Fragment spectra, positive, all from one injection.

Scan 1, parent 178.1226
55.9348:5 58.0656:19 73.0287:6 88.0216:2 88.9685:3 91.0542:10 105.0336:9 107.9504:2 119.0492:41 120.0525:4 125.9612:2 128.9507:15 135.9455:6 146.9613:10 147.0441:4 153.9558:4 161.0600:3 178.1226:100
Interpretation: [M]+ of C11H16NO, probably trimethyl(phenacyl)azanium, C[N+](C)(C)CC(=O)c1ccccc1. Confidence 0.76. Retention 77 s.
Possible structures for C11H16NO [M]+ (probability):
  trimethyl(phenacyl)azanium, C[N+](C)(C)CC(=O)c1ccccc1, p=0.76
  not listed, p=0.24
Peak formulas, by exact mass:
  58.0656 C3H8N+ dimethyliminium
  91.0542 C7H7+
  105.0336 C7H5O+ benzoyl
  119.0492 C8H7O+ (*CC(=O)c1ccccc1)
  178.1226 C11H16NO+ precursor

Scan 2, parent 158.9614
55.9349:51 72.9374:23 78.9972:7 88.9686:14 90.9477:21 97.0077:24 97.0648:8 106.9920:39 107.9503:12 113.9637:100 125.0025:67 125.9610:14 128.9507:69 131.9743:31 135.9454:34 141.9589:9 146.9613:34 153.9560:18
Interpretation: Likely inorganic or metal-containing ion. Confidence 0.80. Retention 78 s.

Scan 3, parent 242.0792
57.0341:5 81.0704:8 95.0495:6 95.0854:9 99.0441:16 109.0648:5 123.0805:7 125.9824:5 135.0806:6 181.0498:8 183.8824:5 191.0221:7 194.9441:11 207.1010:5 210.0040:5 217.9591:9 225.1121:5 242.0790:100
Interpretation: Ion formula probably C12H13NNaO3+. Another ion of the same compound would help confirm this. Confidence 0.72. Retention 79 s.
Peak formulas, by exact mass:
  57.0341 C3H5O+
  81.0704 C6H9+
  95.0495 C6H7O+
  95.0854 C7H11+
  99.0441 C5H7O2+
  109.0648 C7H9O+
  123.0805 C8H11O+
  135.0806 C9H11O+
  181.0498 C10H8NNaO+•
  242.0790 C12H13NNaO3+ precursor

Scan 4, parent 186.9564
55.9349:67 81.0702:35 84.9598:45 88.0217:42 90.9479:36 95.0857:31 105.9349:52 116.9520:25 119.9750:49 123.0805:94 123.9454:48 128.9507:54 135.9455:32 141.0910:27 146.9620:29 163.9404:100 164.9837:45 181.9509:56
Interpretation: Likely inorganic or metal-containing ion. Confidence 0.80. Retention 79 s.

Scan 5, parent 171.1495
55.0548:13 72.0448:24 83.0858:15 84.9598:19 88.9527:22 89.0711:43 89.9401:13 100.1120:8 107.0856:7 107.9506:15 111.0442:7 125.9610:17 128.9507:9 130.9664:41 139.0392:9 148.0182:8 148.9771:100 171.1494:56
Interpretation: Ion formula probably C9H19N2O+. Much of the strong signal is not assigned to this ion. Retention 81 s.

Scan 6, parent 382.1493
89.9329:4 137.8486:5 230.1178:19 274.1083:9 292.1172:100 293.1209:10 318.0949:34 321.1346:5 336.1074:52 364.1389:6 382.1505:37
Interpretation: Ion formula probably C18H24NO8+. Confidence 0.50. Retention 81 s.
Peak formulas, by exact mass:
  230.1178 C14H16NO2+
  274.1083 C15H16NO4+
  292.1172 C15H18NO5+
  321.1346 C17H21O6+
  336.1074 C16H18NO7+
  364.1389 C18H22NO7+
  382.1505 C18H24NO8+ precursor

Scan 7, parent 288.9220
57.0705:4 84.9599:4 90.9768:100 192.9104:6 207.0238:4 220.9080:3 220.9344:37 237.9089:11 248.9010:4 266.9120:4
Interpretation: Likely inorganic or metal-containing ion. Confidence 0.80. Retention 82 s.

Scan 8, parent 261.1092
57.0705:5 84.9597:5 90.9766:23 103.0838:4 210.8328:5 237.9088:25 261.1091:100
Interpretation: The ion is C13H18NaO4+. Another ion of the same compound would help confirm this. Retention 82 s.

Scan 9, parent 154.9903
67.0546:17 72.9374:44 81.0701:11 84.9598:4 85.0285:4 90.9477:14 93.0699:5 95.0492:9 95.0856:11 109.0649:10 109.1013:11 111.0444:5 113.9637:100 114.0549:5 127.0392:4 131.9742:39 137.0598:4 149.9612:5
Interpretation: Reads as iron adduct ion (FeC4H7N2O+). Confidence 0.96. Retention 83 s.

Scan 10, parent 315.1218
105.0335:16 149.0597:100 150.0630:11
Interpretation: [M+H]+ of C18H18O5, probably Diethylene glycol dibenzoate, O=C(OCCOCCOC(=O)c1ccccc1)c1ccccc1. Confidence 0.84. Retention 85 s.
Possible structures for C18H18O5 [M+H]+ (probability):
  Diethylene glycol dibenzoate, O=C(OCCOCCOC(=O)c1ccccc1)c1ccccc1, p=0.84
  not listed, p=0.16
Peak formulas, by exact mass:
  105.0335 C7H5O+ benzoyl
  149.0597 C9H9O2+ (*CCOC(=O)c1ccccc1)

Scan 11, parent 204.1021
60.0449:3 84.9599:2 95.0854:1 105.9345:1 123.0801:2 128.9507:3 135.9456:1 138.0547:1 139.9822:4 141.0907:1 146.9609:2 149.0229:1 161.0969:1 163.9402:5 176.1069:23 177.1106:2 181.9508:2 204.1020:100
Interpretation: Ion formula probably C12H14NO2+. Confidence 0.67. Retention 86 s.
Peak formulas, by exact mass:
  60.0449 C2H6NO+
  123.0801 C8H11O+
  138.0547 C7H8NO2+
  176.1069 C11H14NO+
  204.1020 C12H14NO2+ precursor

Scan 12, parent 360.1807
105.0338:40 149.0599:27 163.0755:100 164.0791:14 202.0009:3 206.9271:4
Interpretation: Tentatively Di(propylene glycol) dibenzoate, CC(COCC(C)OC(=O)c1ccccc1)OC(=O)c1ccccc1 (C20H22O5, [M+NH4]+). Likely class: Benzene and substituted derivatives. Confidence 0.62. Retention 87 s.
Possible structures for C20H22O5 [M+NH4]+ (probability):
  Di(propylene glycol) dibenzoate, CC(COCC(C)OC(=O)c1ccccc1)OC(=O)c1ccccc1, p=0.62
  2-(2-benzoyloxypropoxy)propyl benzoate, CC(COC(=O)c1ccccc1)OCC(C)OC(=O)c1ccccc1, p=0.14
  2-(1-benzoyloxypropan-2-yloxy)propyl benzoate, CC(COC(=O)c1ccccc1)OC(C)COC(=O)c1ccccc1, p=0.06
  3-(3-benzoyloxypropoxy)propyl benzoate, O=C(OCCCOCCCOC(=O)c1ccccc1)c1ccccc1, p=0.04
  not listed, p=0.14
Peak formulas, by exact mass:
  105.0338 C7H5O+
  149.0599 C9H9O2+
  163.0755 C10H11O2+

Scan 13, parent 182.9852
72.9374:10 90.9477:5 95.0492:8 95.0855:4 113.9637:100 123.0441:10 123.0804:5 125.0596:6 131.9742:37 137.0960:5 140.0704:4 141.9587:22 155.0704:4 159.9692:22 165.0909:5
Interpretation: Likely inorganic or metal-containing ion. Confidence 0.80. Retention 87 s.

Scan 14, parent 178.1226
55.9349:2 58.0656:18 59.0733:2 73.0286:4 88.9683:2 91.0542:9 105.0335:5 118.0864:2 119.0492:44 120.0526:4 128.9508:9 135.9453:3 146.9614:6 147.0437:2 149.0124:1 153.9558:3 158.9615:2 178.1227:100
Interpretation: [M]+ of C11H16NO, probably trimethyl(phenacyl)azanium, C[N+](C)(C)CC(=O)c1ccccc1. Confidence 0.77. Retention 87 s.
Possible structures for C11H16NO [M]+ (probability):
  trimethyl(phenacyl)azanium, C[N+](C)(C)CC(=O)c1ccccc1, p=0.77
  not listed, p=0.23
Peak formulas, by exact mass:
  58.0656 C3H8N+ dimethyliminium
  91.0542 C7H7+
  105.0335 C7H5O+ benzoyl
  119.0492 C8H7O+ (*CC(=O)c1ccccc1)
  178.1227 C11H16NO+ precursor

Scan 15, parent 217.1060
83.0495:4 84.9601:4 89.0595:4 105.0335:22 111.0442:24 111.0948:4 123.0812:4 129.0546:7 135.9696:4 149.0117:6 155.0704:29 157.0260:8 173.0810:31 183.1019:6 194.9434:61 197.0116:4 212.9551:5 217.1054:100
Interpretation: Ion formula probably C10H17O5+. This spectrum alone may not be enough to confirm it. Confidence 0.72. Retention 88 s.
Peak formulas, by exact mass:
  83.0495 C5H7O+
  89.0595 C4H9O2+
  105.0335 C7H5O+
  111.0442 C6H7O2+
  123.0812 C8H11O+
  129.0546 C6H9O3+
  155.0704 C8H11O3+
  173.0810 C8H13O4+
  217.1054 C10H17O5+ precursor

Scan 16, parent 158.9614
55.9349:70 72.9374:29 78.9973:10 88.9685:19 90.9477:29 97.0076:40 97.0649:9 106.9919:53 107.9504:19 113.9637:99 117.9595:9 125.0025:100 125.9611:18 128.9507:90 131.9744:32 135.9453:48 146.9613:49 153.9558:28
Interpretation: Likely inorganic or metal-containing ion. Confidence 0.80. Retention 88 s.

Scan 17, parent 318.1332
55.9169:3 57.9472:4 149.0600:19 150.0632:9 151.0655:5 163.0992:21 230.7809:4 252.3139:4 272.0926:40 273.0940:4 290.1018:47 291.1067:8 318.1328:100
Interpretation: Formula candidates: C17H20NO5+, score 0.83. Top candidate: [M+H]+ of C17H19NO5. If C17H20NO5+: fragment formulas: 290.1018 C15H16NO5+, 272.0926 C15H14NO4+, 149.0600 C9H9O2+. Losses from the precursor: C2H4 to 290.1018, C2H6O to 272.0926. Retention 90 s.

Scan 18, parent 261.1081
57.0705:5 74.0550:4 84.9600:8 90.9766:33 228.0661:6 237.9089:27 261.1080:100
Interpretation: Ion formula probably C13H18NaO4+. Another ion of the same compound would help confirm this. Retention 92 s.

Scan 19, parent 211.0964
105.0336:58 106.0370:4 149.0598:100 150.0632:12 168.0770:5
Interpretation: Tentatively 2-(2-Hydroxyethoxy)ethyl benzoate, O=C(OCCOCCO)c1ccccc1 (C11H14O4, [M+H]+). Confidence 0.62. Retention 96 s.
Possible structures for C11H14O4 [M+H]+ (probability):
  2-(2-Hydroxyethoxy)ethyl benzoate, O=C(OCCOCCO)c1ccccc1, p=0.62
  not listed, p=0.38
Peak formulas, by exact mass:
  105.0336 C7H5O+
  149.0598 C9H9O2+

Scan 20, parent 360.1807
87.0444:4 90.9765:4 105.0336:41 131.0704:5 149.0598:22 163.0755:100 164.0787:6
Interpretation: Tentatively Di(propylene glycol) dibenzoate, CC(COCC(C)OC(=O)c1ccccc1)OC(=O)c1ccccc1 (C20H22O5, [M+NH4]+). Likely class: Benzene and substituted derivatives. Confidence 0.62. Retention 97 s.
Possible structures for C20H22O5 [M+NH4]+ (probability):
  Di(propylene glycol) dibenzoate, CC(COCC(C)OC(=O)c1ccccc1)OC(=O)c1ccccc1, p=0.62
  2-(2-benzoyloxypropoxy)propyl benzoate, CC(COC(=O)c1ccccc1)OCC(C)OC(=O)c1ccccc1, p=0.14
  2-(1-benzoyloxypropan-2-yloxy)propyl benzoate, CC(COC(=O)c1ccccc1)OC(C)COC(=O)c1ccccc1, p=0.06
  3-(3-benzoyloxypropoxy)propyl benzoate, O=C(OCCCOCCCOC(=O)c1ccccc1)c1ccccc1, p=0.04
  not listed, p=0.14
Peak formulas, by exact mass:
  105.0336 C7H5O+
  131.0704 C6H11O3+
  149.0598 C9H9O2+
  163.0755 C10H11O2+

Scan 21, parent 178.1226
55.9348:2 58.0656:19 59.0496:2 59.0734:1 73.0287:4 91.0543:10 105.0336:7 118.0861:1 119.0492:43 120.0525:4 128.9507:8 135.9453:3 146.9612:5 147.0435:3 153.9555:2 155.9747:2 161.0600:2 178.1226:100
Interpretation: [M]+ of C11H16NO, probably trimethyl(phenacyl)azanium, C[N+](C)(C)CC(=O)c1ccccc1. Confidence 0.77. Retention 98 s.
Possible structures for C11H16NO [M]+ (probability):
  trimethyl(phenacyl)azanium, C[N+](C)(C)CC(=O)c1ccccc1, p=0.77
  not listed, p=0.23
Peak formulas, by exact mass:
  58.0656 C3H8N+ dimethyliminium
  91.0543 C7H7+
  105.0336 C7H5O+ benzoyl
  119.0492 C8H7O+ (*CC(=O)c1ccccc1)
  178.1226 C11H16NO+ precursor

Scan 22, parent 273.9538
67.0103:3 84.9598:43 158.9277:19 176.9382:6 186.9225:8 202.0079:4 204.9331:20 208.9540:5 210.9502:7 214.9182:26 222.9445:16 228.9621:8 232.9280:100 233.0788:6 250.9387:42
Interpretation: Likely inorganic or metal-containing ion. Confidence 0.80. Retention 99 s.

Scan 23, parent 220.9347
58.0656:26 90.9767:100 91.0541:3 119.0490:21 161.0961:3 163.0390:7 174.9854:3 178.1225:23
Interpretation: Likely inorganic or metal-containing ion. A better scan would help confirm this. Confidence 0.78. Retention 101 s.

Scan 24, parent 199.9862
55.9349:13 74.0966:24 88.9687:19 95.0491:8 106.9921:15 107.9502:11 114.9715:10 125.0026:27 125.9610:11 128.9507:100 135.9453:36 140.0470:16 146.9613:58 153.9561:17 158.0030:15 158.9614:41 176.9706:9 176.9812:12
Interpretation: Likely inorganic or metal-containing ion. Confidence 0.80. Retention 101 s.

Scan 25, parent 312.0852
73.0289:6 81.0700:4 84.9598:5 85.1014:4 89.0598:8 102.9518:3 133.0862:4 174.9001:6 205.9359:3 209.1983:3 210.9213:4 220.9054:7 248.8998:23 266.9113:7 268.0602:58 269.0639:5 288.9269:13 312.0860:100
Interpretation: By mass alone: 89.0598 C4H9O2+, 85.1014 C6H13+, 81.0700 C6H9+, 73.0289 C3H5O2+. Retention 101 s.

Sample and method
Organism: Homo sapiens
Acquired on: Q Exactive
Sample metadata: extract: ethanol-water (9:1); method: C18 reverse phase, positive ESI, Q Exactive
Accession: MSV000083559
